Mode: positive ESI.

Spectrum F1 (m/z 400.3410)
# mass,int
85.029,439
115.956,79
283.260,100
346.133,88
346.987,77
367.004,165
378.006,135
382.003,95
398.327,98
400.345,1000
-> Best ion formula, uncertain: C23H46NO4+. Retention time: 6.2 min.

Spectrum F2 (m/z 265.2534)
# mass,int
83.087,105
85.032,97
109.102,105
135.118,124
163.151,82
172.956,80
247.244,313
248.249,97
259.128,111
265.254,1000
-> Ion formula C18H33O+; adduct and structure open. Retention time: 6.3 min.

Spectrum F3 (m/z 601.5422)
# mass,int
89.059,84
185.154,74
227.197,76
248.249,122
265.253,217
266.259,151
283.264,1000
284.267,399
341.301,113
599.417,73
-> Best ion formula, uncertain: C36H73O6+. Retention time: 6.3 min.
Fragment ions: m/z 283.264 C18H35O2+; m/z 265.253 C18H33O+; m/z 185.154 C11H21O2+

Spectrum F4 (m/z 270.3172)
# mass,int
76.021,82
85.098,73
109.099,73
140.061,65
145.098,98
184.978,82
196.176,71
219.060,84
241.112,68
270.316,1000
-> Ion formula C18H40N+; adduct and structure open. A better scan would help confirm this. Retention time: 6.5 min.

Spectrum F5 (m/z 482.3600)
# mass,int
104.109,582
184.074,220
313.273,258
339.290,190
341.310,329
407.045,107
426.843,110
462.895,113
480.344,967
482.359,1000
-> Ion formula C24H53NO6P+; adduct and structure open. A better scan would help confirm this. Retention time: 6.5 min.

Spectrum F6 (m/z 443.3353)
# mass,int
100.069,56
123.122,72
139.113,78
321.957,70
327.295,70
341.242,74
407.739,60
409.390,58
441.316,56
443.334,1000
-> Best ion formula, uncertain: C23H48NaO6+. This ion alone may not settle the call. Retention time: 6.6 min.

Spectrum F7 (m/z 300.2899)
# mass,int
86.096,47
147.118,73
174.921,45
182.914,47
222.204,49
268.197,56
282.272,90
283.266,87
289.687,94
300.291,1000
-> Ion formula C18H38NO2+; adduct and structure open. Retention time: 6.6 min.

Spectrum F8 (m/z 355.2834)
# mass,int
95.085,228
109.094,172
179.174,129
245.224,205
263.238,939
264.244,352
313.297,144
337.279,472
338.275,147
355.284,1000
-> A weak lead: MG 18:2, C21H38O4, [M+H]+. Retention time: 6.7 min.

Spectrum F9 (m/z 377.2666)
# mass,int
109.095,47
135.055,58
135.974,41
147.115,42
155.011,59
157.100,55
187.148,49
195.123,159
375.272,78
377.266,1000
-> Best ion formula, uncertain: C23H37O4+. A better scan would help confirm this. Retention time: 6.8 min.

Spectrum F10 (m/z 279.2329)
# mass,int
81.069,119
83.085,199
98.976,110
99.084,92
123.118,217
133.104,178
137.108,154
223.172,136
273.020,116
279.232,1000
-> Best ion formula, uncertain: C18H31O2+. Retention time: 6.8 min.

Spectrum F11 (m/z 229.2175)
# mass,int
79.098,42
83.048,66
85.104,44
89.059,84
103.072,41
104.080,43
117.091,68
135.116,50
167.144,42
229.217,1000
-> Best ion formula, uncertain: C14H29O2+. Retention time: 6.8 min.

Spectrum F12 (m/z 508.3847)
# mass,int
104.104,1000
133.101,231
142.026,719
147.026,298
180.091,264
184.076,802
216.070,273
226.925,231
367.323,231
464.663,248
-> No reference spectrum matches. No formula scored well. By mass alone: 133.101 C10H13+. Retention time: 6.9 min.

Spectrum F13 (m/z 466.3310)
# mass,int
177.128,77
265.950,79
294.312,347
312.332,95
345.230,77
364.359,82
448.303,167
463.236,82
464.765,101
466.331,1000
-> Ion formula C23H49NO6P+; adduct and structure open. A better scan would help confirm this. Retention time: 6.9 min.

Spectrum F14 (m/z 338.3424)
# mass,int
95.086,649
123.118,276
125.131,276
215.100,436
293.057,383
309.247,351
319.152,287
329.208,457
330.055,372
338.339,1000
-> Best ion formula, uncertain: C22H44NO+. Retention time: 7.0 min.

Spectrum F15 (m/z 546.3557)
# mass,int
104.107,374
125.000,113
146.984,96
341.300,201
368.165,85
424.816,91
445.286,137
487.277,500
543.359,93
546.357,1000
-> Likely the lipid LPC 18:0 (C26H54NO7P, [M+Na]+). Retention time: 7.0 min.

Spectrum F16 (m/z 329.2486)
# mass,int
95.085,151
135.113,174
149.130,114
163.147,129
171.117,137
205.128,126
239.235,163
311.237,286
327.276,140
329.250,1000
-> Ion formula C22H33O2+; adduct and structure open. Retention time: 7.0 min.

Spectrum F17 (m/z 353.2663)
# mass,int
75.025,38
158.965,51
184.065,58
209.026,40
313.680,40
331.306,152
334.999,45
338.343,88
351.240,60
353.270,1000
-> Best ion formula, uncertain: C21H37O4+. A better scan would help confirm this. Retention time: 7.0 min.

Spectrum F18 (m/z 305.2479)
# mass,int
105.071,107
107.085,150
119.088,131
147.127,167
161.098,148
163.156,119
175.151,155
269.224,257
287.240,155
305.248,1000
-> Ion formula C20H33O2+; adduct and structure open. Retention time: 7.1 min.

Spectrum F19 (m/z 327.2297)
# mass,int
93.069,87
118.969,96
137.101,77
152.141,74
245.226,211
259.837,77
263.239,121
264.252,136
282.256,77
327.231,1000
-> Best ion formula, uncertain: C22H31O2+. A better scan would help confirm this. Retention time: 7.1 min.

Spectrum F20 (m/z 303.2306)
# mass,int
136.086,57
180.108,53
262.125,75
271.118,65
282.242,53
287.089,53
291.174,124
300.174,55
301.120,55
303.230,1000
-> Best ion formula, uncertain: C20H31O2+. A better scan would help confirm this. Retention time: 7.2 min.

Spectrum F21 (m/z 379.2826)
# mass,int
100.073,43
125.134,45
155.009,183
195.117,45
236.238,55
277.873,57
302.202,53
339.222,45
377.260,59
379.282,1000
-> Best ion formula, uncertain: C23H39O4+. A better scan would help confirm this. Retention time: 7.2 min.

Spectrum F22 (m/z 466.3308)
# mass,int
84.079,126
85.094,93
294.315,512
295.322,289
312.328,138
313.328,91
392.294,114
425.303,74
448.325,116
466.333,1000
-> A weak lead: LPE O-18:1, C23H48NO6P, [M+H]+. Retention time: 7.3 min.
Fragment ions: m/z 466.333 C23H49NO6P+ (precursor); m/z 425.303 C21H46O6P+ loss of C2H3N; m/z 392.294 C20H43NO4P+ loss of C3H6O2; m/z 312.328 C20H42NO+; m/z 294.315 C20H40N+

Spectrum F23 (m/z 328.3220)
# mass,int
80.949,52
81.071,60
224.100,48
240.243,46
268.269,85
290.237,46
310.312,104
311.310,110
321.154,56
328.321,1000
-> Best ion formula, uncertain: C20H42NO2+. Retention time: 7.3 min.

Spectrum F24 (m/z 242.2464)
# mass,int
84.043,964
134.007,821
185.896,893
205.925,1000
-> Best ion formula, uncertain: C15H32NO+. A better scan would help confirm this. Retention time: 7.3 min.

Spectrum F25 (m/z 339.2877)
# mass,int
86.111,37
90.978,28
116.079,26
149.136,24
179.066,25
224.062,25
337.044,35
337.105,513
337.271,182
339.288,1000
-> Best ion formula, uncertain: C21H39O3+. A better scan would help confirm this. Retention time: 7.4 min.

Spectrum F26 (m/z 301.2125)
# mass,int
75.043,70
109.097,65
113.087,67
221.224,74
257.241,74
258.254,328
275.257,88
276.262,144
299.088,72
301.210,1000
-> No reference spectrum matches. No formula scored well. By mass alone: 75.043 C3H7O2+. Retention time: 7.5 min.

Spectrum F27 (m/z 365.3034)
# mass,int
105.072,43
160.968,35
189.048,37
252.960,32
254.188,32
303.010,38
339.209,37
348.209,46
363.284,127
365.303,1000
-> Best ion formula, uncertain: C23H41O3+. A better scan would help confirm this. Retention time: 7.5 min.

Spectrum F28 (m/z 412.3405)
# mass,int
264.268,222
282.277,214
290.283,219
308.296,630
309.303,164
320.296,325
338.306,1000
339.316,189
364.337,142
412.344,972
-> Best ion formula, uncertain: C24H46NO4+. A better scan would help confirm this. Retention time: 7.6 min.
Fragment ions: m/z 412.344 C24H46NO4+ (precursor); m/z 338.306 C21H40NO2+ loss of C3H6O2; m/z 320.296 C21H38NO+ loss of C3H8O3; m/z 308.296 C20H38NO+; m/z 290.283 C20H36N+; m/z 282.277 C18H36NO+; m/z 264.268 C18H34N+

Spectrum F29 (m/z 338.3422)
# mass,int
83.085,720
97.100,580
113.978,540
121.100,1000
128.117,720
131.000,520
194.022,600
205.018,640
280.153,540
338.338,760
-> Ion formula C22H44NO+; adduct and structure open. Retention time: 7.6 min.

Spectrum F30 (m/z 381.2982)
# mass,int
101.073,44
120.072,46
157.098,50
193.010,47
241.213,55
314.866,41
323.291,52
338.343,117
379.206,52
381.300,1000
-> Best ion formula, uncertain: C23H41O4+. A better scan would help confirm this. Retention time: 7.7 min.

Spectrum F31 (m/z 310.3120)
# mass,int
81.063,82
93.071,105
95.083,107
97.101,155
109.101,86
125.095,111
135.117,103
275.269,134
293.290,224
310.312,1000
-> Best ion formula, uncertain: C20H40NO+. Retention time: 7.7 min.

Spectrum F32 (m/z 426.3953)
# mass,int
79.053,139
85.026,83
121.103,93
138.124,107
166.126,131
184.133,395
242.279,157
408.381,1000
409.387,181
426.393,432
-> Ion formula C26H52NO3+; adduct and structure open. A better scan would help confirm this. Retention time: 7.7 min.
Fragment ions: m/z 426.393 C26H52NO3+ (precursor); m/z 408.381 C26H50NO2+ loss of H2O; m/z 184.133 C10H18NO2+

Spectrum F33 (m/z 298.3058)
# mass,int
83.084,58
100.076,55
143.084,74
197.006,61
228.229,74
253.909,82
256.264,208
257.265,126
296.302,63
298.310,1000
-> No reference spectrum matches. No formula scored well. By mass alone: 83.084 C6H11+. Retention time: 7.8 min.

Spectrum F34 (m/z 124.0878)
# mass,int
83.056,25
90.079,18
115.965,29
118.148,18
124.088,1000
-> Best ion formula, uncertain: C6H10N3+. A better scan would help confirm this. Retention time: 7.9 min.

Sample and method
Species: Homo sapiens
Acquired on: impact
Time: day 0
Extract: ethanol-water (9:1)
Clinical group: healthy
Material: feces
Method: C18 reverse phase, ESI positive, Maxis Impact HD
Project: Malawi Legume Study
